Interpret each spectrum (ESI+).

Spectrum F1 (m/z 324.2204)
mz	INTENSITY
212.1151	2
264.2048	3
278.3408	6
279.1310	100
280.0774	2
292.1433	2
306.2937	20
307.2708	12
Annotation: Best ion formula, uncertain: C18H30NO4+. A better scan would help confirm this. Some main peaks are unassigned, so the spectrum may be mixed. Retention time: 16.0 min.

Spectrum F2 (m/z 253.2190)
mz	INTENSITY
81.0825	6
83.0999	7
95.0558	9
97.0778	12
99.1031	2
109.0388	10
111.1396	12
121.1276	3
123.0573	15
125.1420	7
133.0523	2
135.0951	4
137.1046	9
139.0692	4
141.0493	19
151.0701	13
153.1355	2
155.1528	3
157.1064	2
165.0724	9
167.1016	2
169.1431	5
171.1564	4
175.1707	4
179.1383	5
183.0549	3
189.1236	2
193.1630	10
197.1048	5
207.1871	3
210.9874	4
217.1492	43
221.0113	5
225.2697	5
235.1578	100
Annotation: Best ion formula, uncertain: C16H29O2+. A better scan would help confirm this. Some main peaks are unassigned, so the spectrum may be mixed. Retention time: 17.4 min.

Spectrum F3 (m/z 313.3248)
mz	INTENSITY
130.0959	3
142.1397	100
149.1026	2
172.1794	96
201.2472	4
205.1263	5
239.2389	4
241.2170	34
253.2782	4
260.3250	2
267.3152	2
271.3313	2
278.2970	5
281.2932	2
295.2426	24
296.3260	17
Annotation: The ion is C19H41N2O+. A better scan would help confirm this. Some main peaks are unassigned, so the spectrum may be mixed. Retention time: 17.1 min.

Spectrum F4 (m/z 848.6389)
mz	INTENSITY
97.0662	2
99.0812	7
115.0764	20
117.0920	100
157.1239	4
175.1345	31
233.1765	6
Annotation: Likely CC(O)COC(C)COC(C)COC(C)COC(C)COC(C)COC(C)COC(C)COC(C)COC(C)COC(C)COC(C)COC(C)COC(C)CO (C42H86O15, [M+NH4]+). Class: Organooxygen compounds. Confidence 0.77. Retention time: 16.7 min.
Annotated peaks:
233.1765 C12H25O4+
175.1345 C9H19O3+
117.0920 C6H13O2+
115.0764 C6H11O2+
99.0812 C6H11O+
Possible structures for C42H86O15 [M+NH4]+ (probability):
0.77 CC(O)COC(C)COC(C)COC(C)COC(C)COC(C)COC(C)COC(C)COC(C)COC(C)COC(C)COC(C)COC(C)COC(C)CO
0.23 something else

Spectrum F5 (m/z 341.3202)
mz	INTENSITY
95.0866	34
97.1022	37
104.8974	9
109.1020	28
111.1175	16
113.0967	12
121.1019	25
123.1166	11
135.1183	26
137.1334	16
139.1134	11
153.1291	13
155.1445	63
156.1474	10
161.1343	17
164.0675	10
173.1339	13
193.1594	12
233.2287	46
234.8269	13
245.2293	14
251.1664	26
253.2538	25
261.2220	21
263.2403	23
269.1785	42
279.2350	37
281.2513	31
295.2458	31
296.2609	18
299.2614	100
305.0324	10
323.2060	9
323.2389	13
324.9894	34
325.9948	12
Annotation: Losses from the precursor: C2H7N to 296.2609. Small ions: 173.1339 C13H17+, 161.1343 C12H17+, 139.1134 C9H15O+, 137.1334 C10H17+, 135.1183 C10H15+, 121.1019 C9H13+, 111.1175 C8H15+, 109.1020 C8H13+, 97.1022 C7H13+, 95.0866 C7H11+. Retention time: 16.6 min.

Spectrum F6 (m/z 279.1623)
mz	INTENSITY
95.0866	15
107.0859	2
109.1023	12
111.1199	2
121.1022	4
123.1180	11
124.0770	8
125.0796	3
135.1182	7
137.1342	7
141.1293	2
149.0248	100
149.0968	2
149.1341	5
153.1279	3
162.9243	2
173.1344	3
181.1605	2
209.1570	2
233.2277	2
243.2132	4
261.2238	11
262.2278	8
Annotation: Ion C16H23O4+, likely [M+H]+ of C16H22O4; structure open. Class: Benzene and substituted derivatives. Confidence 0.93. Retention time: 16.6 min.
Annotated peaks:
149.1341 C11H17+
149.0248 C8H5O3+
137.1342 C10H17+
135.1182 C10H15+
123.1180 C9H15+
121.1022 C9H13+
109.1023 C8H13+
95.0866 C7H11+
Possible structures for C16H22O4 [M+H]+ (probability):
0.30 Dibutyl phthalate, CCCCOC(=O)c1ccccc1C(=O)OCCCC
0.07 Diisobutyl phthalate, CC(C)COC(=O)c1ccccc1C(=O)OCC(C)C
0.05 MEHP, CCCCC(CC)COC(=O)c1ccccc1C(=O)O
0.58 something else

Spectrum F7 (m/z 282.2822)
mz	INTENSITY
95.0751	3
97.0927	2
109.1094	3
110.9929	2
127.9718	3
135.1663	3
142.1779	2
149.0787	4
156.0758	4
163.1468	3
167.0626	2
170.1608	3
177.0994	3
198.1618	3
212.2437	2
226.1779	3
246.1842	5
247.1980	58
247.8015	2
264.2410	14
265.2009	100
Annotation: The ion is C18H36NO+. A better scan would help confirm this. Some main peaks are unassigned, so the spectrum may be mixed. Retention time: 17.9 min.

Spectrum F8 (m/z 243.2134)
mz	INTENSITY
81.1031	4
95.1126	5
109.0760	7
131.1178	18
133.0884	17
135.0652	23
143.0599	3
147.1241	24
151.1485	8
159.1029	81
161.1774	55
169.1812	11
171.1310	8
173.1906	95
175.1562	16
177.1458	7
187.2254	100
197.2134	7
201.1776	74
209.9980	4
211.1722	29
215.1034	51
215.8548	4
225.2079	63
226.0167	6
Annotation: Unknown. Retention time: 17.3 min.

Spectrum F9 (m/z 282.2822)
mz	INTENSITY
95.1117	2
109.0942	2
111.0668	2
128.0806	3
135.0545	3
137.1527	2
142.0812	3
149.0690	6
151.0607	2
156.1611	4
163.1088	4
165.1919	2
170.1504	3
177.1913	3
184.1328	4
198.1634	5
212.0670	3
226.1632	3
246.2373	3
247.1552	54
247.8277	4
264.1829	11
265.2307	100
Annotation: Best ion formula, uncertain: C18H36NO+. Some main peaks are unassigned, so the spectrum may be mixed. Retention time: 17.8 min.

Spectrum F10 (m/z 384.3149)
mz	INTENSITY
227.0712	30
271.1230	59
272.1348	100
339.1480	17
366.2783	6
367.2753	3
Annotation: Best ion formula, uncertain: C22H42NO4+. A better scan would help confirm this. Some main peaks are unassigned, so the spectrum may be mixed. Retention time: 17.6 min.

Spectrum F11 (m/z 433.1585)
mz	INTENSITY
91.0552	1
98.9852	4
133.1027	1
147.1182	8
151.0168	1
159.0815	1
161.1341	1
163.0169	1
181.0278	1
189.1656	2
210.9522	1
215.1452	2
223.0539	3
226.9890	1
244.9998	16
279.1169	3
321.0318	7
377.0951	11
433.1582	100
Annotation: Losses from the precursor: C4H8 to 377.0951. Small ions: 161.1341 C12H17+, 147.1182 C11H15+. Tentative formulas, best first: C19H31O7P2+ 0.32. Retention time: 16.7 min.

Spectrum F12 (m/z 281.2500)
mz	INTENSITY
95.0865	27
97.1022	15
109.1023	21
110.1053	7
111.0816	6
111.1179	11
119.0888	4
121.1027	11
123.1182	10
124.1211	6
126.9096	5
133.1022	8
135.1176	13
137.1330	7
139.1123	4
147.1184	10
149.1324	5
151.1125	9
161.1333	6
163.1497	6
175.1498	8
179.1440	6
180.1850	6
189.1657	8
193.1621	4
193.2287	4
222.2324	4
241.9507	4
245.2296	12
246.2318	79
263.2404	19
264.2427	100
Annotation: The ion is C18H33O2+. Retention time: 16.7 min.

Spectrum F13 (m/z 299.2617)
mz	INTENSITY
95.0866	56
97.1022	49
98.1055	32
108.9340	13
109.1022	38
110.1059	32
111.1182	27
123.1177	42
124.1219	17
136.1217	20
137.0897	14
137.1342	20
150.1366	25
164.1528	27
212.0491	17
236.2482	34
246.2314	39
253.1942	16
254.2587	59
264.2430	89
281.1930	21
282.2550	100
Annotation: Small ions: 137.1342 C10H17+, 97.1022 C7H13+, 95.0866 C7H11+. Retention time: 16.5 min.

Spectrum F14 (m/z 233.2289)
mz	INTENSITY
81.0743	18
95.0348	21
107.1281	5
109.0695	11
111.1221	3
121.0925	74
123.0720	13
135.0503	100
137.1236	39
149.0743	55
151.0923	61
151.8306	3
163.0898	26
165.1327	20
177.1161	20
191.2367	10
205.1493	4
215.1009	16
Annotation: The ion is C17H29+. A better scan would help confirm this. Some main peaks are unassigned, so the spectrum may be mixed. Retention time: 17.2 min.

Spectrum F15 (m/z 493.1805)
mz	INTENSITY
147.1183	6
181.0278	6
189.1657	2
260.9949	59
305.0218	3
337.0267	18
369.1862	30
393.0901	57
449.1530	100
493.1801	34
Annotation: Small ions: 147.1183 C11H15+. Tentative formulas, best first: C21H35O9P2+ 0.20. Retention time: 16.8 min.

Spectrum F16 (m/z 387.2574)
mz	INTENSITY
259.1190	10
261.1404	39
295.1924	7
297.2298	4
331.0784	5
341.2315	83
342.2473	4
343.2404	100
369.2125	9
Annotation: The ion is C24H35O4+. A better scan would help confirm this. Some main peaks are unassigned, so the spectrum may be mixed. Retention time: 16.5 min.

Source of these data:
Organism or sample type: Mus musculus
Mass spectrometer: LTQ Orbitrap Velos
Preparation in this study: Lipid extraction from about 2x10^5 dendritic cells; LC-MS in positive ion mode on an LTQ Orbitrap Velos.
Sample metadata: method: lipidomics, positive mode, LTQ Orbitrap Velos; time: 12 h; material: dendritic cells; treatment: mock inoculum
Dataset: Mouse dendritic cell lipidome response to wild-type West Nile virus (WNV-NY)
Tags: omics, proteomics, West Nile virus
